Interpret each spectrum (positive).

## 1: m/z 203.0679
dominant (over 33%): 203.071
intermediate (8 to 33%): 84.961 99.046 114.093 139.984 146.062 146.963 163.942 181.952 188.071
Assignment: Best ion formula, uncertain: C12H11O3+. This scan alone may not settle the call. tR 1.2 min.

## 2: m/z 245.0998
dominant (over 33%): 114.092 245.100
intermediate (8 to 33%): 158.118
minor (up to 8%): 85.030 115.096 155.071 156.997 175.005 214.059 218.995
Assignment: Best ion formula, uncertain: C10H14N4NaO2+. This scan alone may not settle the call. tR 1.3 min.
Fragment ions: 85.030 = C4H5O2+ | 114.092 = C6H12NO+ | 214.059 = C9H9N3NaO2+ | 245.100 = C10H14N4NaO2+ (precursor)

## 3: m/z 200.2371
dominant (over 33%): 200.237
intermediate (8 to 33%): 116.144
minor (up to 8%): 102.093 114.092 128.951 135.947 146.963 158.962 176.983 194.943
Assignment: Best ion formula, uncertain: C13H30N+. This scan alone may not settle the call. tR 1.3 min.

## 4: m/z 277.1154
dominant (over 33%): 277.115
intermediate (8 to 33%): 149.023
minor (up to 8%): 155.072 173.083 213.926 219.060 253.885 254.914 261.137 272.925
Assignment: Tentatively Cc1ccc(NC(=O)OCCOCCO)cc1N or a related isomer (C12H18N2O4, [M+Na]+). Class: Benzene and substituted derivatives. This ion alone may not settle the call. tR 1.3 min.

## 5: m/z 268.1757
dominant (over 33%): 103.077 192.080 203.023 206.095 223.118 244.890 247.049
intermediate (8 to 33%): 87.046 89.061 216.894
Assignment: Best ion formula, uncertain: C11H26NO6+. Some main peaks are unassigned, so the spectrum may be mixed. tR 1.3 min.

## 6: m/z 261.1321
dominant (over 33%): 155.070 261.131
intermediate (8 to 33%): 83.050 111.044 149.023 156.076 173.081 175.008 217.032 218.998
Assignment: Likely magnesium adduct ion: MgC12H19N3O2+. tR 1.3 min.

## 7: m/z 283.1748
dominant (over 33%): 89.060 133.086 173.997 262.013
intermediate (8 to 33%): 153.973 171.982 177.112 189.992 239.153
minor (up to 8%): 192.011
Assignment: Tentatively Hexaethylene glycol, OCCOCCOCCOCCOCCOCCO (C12H26O7, [M+H]+). tR 1.3 min.
Fragment ions: 89.060 = C4H9O2+ | 177.112 = C8H17O4+
Candidates for C12H26O7 [M+H]+, with the chance of each: Hexaethylene glycol, OCCOCCOCCOCCOCCOCCO 0.68 | something else 0.32

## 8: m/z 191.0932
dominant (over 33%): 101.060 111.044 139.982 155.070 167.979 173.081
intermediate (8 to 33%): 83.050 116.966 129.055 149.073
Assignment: C8H15O5+; most likely C8H14O5 as [M+H]+. No structure assigned. This scan alone may not settle the call. tR 1.3 min.
Fragment ions: 83.050 = C5H7O+ | 101.060 = C5H9O2+ | 111.044 = C6H7O2+ | 129.055 = C6H9O3+
Candidates for C8H14O5 [M+H]+, with the chance of each: 6-(2-hydroxyethoxy)-6-oxohexanoic acid, O=C(O)CCCCC(=O)OCCO 0.34 | 5-(2-hydroxy-1,3-dioxolan-2-yl)pentanoic acid, O=C(O)CCCCC1(O)OCCO1 0.04 | something else 0.62

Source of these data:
Species: Homo sapiens
Instrument: Q Exactive
Preparation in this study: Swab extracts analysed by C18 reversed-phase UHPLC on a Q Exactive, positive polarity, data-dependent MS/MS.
Study design: Swabs from human lips, tongue and teeth were profiled by LC-MS/MS to build a 3D spatial map of mouth metabolites.
Material: mouth swab
Method: C18 RP-UHPLC, Q Exactive, positive mode
Dataset: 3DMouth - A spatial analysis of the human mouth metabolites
